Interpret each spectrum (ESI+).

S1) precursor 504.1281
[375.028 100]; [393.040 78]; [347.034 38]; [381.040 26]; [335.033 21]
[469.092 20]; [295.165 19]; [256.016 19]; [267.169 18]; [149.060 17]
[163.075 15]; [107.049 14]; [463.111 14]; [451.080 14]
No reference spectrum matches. No confident formula. Losses from the precursor: H2O + NH3 to 469.092. Small ions: 107.049 C7H7O+. RT 222 s.

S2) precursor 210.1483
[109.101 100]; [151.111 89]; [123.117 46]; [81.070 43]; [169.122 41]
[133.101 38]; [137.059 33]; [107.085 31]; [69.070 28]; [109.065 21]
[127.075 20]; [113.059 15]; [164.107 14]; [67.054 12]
Assigned ions: 169.122 C10H17O2+, 151.111 C10H15O+, 133.101 C10H13+, 123.117 C9H15+, 109.101 C8H13+, 81.070 C6H9+. Best ion formula, uncertain: C12H20NO2+. RT 235 s.

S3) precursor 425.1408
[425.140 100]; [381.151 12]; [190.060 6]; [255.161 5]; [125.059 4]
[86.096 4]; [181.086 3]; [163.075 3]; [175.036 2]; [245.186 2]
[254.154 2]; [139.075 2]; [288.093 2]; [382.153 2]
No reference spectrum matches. No confident formula. Losses from the precursor: CO2 to 381.151. Small ions: 125.059 C7H9O2+, 86.096 C5H12N+. RT 233 s.

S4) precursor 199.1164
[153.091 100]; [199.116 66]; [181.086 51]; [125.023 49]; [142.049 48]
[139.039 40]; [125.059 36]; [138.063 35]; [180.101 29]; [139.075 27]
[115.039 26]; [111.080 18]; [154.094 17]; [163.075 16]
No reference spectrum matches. No confident formula. Small ions: 111.080 C7H11O+. RT 216 s.

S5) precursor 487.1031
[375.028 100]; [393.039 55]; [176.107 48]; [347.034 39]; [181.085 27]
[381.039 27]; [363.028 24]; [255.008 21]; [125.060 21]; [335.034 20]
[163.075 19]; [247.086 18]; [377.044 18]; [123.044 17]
Likely metal adduct ion. RT 222 s.

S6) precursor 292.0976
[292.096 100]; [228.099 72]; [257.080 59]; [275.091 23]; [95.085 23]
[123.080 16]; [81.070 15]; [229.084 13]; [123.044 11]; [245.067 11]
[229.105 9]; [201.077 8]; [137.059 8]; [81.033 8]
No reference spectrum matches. No confident formula. Small ions: 123.080 C8H11O+, 123.044 C7H7O2+, 95.085 C7H11+, 81.070 C6H9+, 81.033 C5H5O+. RT 229 s.

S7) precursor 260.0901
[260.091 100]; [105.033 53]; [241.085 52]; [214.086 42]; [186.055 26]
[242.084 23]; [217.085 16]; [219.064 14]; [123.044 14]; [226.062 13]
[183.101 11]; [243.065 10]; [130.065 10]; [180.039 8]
Fragments: 214.086 C13H12NO2+, 105.033 C7H5O+. Likely formula C14H13NO4 ([M+H]+, ion C14H14NO4+). RT 214 s.

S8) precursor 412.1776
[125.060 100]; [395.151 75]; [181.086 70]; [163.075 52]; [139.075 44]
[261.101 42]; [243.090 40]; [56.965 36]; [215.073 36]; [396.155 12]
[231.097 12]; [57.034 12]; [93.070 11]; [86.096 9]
Likely formula C20H26O6S ([M+NH4]+, ion C20H30NO6S+). RT 234 s.

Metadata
Species: Alternaria
Mass spectrometer: Q Exactive
Time: 3 weeks
Extract: ethyl acetate
Material: fungal culture extract
Method: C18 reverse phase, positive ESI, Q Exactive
Dataset: Chemical and Genetic Fungal Diversity
Repository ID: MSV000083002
